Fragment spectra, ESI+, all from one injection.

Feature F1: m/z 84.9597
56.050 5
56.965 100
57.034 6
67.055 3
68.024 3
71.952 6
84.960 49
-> Likely inorganic or metal-containing ion. A better scan would help confirm this. (p = 0.78). tR 3.4 min. CE 40.

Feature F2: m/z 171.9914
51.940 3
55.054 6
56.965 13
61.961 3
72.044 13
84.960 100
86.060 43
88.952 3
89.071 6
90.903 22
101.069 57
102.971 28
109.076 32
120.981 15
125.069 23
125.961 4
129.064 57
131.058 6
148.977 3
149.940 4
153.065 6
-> Likely inorganic or metal-containing ion. A better scan would help confirm this. (p = 0.78). tR 3.4 min. CE 40.

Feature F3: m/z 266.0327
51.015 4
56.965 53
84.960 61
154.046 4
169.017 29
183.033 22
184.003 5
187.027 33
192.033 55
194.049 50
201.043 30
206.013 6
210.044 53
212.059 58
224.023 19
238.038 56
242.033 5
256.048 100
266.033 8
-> Reads as calcium adduct ion (CaC10H12NO5+). (p = 0.68). tR 3.4 min. CE 40.

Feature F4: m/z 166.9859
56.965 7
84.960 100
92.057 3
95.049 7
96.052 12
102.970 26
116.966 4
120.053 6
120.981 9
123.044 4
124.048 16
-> Likely inorganic or metal-containing ion. (p = 0.80) The spectrum may be mixed. tR 3.4 min. CE 40.

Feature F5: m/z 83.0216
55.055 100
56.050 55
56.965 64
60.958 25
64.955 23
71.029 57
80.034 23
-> Tentative composition CH4N2NaO+. Much of the strong signal is not assigned to this ion. The spectrum may be mixed. tR 3.3 min. CE 40.

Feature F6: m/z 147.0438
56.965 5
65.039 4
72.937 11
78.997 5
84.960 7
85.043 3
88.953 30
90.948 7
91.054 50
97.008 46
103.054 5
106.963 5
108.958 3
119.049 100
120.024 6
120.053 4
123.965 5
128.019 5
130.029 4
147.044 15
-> Ion formula C9H7O2+; adduct and structure open. A better scan would help confirm this. (p = 0.91). tR 3.4 min. CE 40.
Peaks:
65.039 C5H5+ (loss of C4H2O2)
91.054 C7H7+ (loss of C2O2)
103.054 C8H7+ (loss of CO2)
119.049 C8H7O+ (loss of CO)
147.044 C9H7O2+ (precursor)

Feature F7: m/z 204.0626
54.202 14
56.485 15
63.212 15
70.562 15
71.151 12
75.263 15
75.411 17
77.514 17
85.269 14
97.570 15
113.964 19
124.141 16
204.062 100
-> Ion formula C9H11NNaO3+; adduct and structure open. This ion alone may not settle the call. Much of the strong signal is not assigned to this ion. tR 3.4 min. CE 40.

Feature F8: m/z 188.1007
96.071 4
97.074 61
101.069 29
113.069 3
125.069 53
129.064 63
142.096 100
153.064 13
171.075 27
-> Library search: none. No confident formula. Precursor loses NH3 to 171.075, H2O + NH3 to 153.064, CH2O2 to 142.096. tR 3.4 min. CE 40.

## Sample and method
Organism or sample type: Canis lupus familiaris
Acquired on: Thermo Q Exactive Orbitrap
Run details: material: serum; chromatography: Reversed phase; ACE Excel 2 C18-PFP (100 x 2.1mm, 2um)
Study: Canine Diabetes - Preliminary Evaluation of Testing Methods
